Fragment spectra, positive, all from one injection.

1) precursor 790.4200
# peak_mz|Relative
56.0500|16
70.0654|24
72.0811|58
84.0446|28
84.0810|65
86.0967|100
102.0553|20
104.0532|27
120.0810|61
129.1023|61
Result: Low-mass fragments fit 129.1023 C6H13N2O+, 120.0810 C8H10N+, 102.0553 C4H8NO2+, 86.0967 C5H12N+, 84.0810 C5H10N+, 84.0446 C4H6NO+, 72.0811 C4H10N+, 70.0654 C4H8N+, 56.0500 C3H6N+. Commonly read as 120.0810 (phenylalanine immonium), 86.0967 (leucine or isoleucine immonium), 84.0810 (lysine or pipecolate immonium), though other structures fit. RT 4.4 min.

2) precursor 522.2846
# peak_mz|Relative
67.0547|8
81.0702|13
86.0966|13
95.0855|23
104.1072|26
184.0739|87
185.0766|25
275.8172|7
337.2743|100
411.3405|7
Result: A weak lead: LPS 18:2, C24H44NO9P, [M+H]+. Confidence 0.52. RT 5.8 min.
Assigned peaks: m/z 337.2743 C21H37O3+ (C3H8NO6P lost); m/z 184.0739 C5H15NO4P+; m/z 104.1072 C5H14NO+; m/z 95.0855 C7H11+; m/z 86.0966 C5H12N+; m/z 81.0702 C6H9+; m/z 67.0547 C5H7+

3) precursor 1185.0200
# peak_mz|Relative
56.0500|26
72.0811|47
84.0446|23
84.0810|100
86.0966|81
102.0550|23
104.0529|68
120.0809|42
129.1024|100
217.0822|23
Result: Low-mass fragments fit 129.1024 C6H13N2O+, 120.0809 C8H10N+, 102.0550 C4H8NO2+, 86.0966 C5H12N+, 84.0810 C5H10N+, 84.0446 C4H6NO+, 72.0811 C4H10N+, 56.0500 C3H6N+. Commonly read as 120.0809 (phenylalanine immonium), 86.0966 (leucine or isoleucine immonium), 84.0810 (lysine or pipecolate immonium), though other structures fit. RT 4.4 min.

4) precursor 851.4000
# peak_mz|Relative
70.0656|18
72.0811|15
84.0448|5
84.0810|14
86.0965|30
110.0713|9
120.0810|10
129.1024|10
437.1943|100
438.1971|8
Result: Low-mass fragments fit 129.1024 C6H13N2O+, 120.0810 C8H10N+, 110.0713 C5H8N3+, 86.0965 C5H12N+, 84.0810 C5H10N+, 72.0811 C4H10N+, 70.0656 C4H8N+. Commonly read as 86.0965 (leucine or isoleucine immonium), 70.0656 (proline immonium), though other structures fit. RT 5.5 min.

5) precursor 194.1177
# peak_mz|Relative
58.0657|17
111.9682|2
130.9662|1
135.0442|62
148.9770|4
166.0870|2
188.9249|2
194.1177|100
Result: Tentatively (4-carboxyphenyl)methyl-trimethylazanium, C[N+](C)(C)Cc1ccc(C(=O)O)cc1 (C11H16NO2, [M]+). Confidence 0.58. RT 5.1 min.
Candidates for C11H16NO2 [M]+, with the chance of each: (4-carboxyphenyl)methyl-trimethylazanium, C[N+](C)(C)Cc1ccc(C(=O)O)cc1, p=58%; (3-carboxyphenyl)methyl-trimethylazanium, C[N+](C)(C)Cc1cccc(C(=O)O)c1, p=6%; none of these, p=36%
Assigned peaks: m/z 194.1177 C11H16NO2+ precursor; m/z 135.0442 C8H7O2+ (C3H9N lost); m/z 58.0657 C3H8N+ (C8H8O2 lost)

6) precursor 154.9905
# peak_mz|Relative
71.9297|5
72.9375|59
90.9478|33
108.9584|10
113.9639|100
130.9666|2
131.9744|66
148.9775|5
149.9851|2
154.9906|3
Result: Reads as inorganic or metal-containing ion. Confidence 0.80. RT 4.2 min.

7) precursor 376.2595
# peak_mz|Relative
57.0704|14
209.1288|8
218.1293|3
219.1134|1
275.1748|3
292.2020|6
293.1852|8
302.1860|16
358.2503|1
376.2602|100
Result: Likely CC(C)(C)C(=O)Nc1cc(NC(=O)C(C)(C)C)cc(NC(=O)C(C)(C)C)c1 (C21H33N3O3, [M+H]+). Class: Benzene and substituted derivatives. Confidence 0.74. RT 5.2 min.
Candidates for C21H33N3O3 [M+H]+, with the chance of each: CC(C)(C)C(=O)Nc1cc(NC(=O)C(C)(C)C)cc(NC(=O)C(C)(C)C)c1, p=74%; none of these, p=26%
Assigned peaks: m/z 376.2602 C21H34N3O3+ precursor; m/z 358.2503 C21H32N3O2+ (H2O lost); m/z 302.1860 C17H24N3O2+ (C4H10O lost); m/z 292.2020 C16H26N3O2+ (C5H8O lost); m/z 219.1134 C12H15N2O2+ (C9H19NO lost); m/z 218.1293 C12H16N3O+ (C9H18O2 lost); m/z 209.1288 C11H17N2O2+ (C10H17NO lost); m/z 57.0704 C4H9+

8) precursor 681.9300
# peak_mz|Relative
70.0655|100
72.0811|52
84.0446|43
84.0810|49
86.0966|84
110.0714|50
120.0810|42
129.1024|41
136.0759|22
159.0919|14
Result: Low-mass fragments fit 159.0919 C10H11N2+, 136.0759 C8H10NO+, 129.1024 C6H13N2O+, 120.0810 C8H10N+, 110.0714 C5H8N3+, 86.0966 C5H12N+, 84.0810 C5H10N+, 84.0446 C4H6NO+, 72.0811 C4H10N+, 70.0655 C4H8N+. Commonly read as 136.0759 (tyrosine immonium), 120.0810 (phenylalanine immonium), 110.0714 (histidine immonium), though other structures fit. RT 4.6 min.

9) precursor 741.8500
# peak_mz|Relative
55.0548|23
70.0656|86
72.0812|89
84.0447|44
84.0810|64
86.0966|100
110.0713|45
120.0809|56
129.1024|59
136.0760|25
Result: Low-mass fragments fit 136.0760 C8H10NO+, 129.1024 C6H13N2O+, 120.0809 C8H10N+, 110.0713 C5H8N3+, 86.0966 C5H12N+, 84.0810 C5H10N+, 84.0447 C4H6NO+, 72.0812 C4H10N+, 70.0656 C4H8N+, 55.0548 C4H7+. Commonly read as 136.0760 (tyrosine immonium), 120.0809 (phenylalanine immonium), 110.0713 (histidine immonium), though other structures fit. RT 5.1 min.

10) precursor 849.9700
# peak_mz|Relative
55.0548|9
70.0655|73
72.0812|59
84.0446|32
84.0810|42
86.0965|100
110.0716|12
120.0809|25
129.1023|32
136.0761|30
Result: Low-mass fragments fit 136.0761 C8H10NO+, 129.1023 C6H13N2O+, 120.0809 C8H10N+, 110.0716 C5H8N3+, 86.0965 C5H12N+, 84.0810 C5H10N+, 84.0446 C4H6NO+, 72.0812 C4H10N+, 70.0655 C4H8N+, 55.0548 C4H7+. Commonly read as 136.0761 (tyrosine immonium), 120.0809 (phenylalanine immonium), 86.0965 (leucine or isoleucine immonium), though other structures fit. RT 5.4 min.

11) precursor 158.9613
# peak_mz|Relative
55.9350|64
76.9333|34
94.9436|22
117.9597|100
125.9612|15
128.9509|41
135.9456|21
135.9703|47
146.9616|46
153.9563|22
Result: Reads as inorganic or metal-containing ion. Confidence 0.80. RT 5.7 min.

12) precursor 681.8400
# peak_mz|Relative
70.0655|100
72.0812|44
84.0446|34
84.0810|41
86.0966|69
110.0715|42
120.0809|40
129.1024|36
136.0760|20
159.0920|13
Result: Low-mass fragments fit 159.0920 C10H11N2+, 136.0760 C8H10NO+, 129.1024 C6H13N2O+, 120.0809 C8H10N+, 110.0715 C5H8N3+, 86.0966 C5H12N+, 84.0810 C5H10N+, 84.0446 C4H6NO+, 72.0812 C4H10N+, 70.0655 C4H8N+. Commonly read as 136.0760 (tyrosine immonium), 120.0809 (phenylalanine immonium), 110.0715 (histidine immonium), though other structures fit. RT 4.7 min.

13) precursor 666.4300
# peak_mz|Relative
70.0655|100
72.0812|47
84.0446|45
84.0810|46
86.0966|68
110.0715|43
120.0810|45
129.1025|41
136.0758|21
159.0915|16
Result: Low-mass fragments fit 159.0915 C10H11N2+, 136.0758 C8H10NO+, 129.1025 C6H13N2O+, 120.0810 C8H10N+, 110.0715 C5H8N3+, 86.0966 C5H12N+, 84.0810 C5H10N+, 84.0446 C4H6NO+, 72.0812 C4H10N+, 70.0655 C4H8N+. Commonly read as 159.0915 (tryptophan immonium), 136.0758 (tyrosine immonium), 120.0810 (phenylalanine immonium), though other structures fit. RT 4.7 min.

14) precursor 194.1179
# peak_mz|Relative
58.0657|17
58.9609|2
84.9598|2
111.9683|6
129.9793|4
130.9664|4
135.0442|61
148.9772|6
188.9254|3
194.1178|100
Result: The ion is C11H16NO2+. A better scan would help confirm this. Confidence 0.97. RT 5.6 min.
Candidates for C11H16NO2 [M]+, with the chance of each: (4-carboxyphenyl)methyl-trimethylazanium, C[N+](C)(C)Cc1ccc(C(=O)O)cc1, p=47%; none of these, p=53%
Assigned peaks: m/z 194.1178 C11H16NO2+ precursor; m/z 135.0442 C8H7O2+ (C3H9N lost); m/z 58.0657 C3H8N+ (C8H8O2 lost)

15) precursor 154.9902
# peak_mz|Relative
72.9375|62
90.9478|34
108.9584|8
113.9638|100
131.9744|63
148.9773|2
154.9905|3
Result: Reads as inorganic or metal-containing ion. Confidence 0.80. RT 5.5 min.

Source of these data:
Organism: Mus musculus
Instrument: Q Exactive
Preparation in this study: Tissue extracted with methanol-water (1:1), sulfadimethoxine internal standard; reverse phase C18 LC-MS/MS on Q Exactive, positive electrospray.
Extract: methanol-water (1:1)
Method: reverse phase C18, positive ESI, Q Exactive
Title: ABX 3D Mouse Plates 1-16
Repository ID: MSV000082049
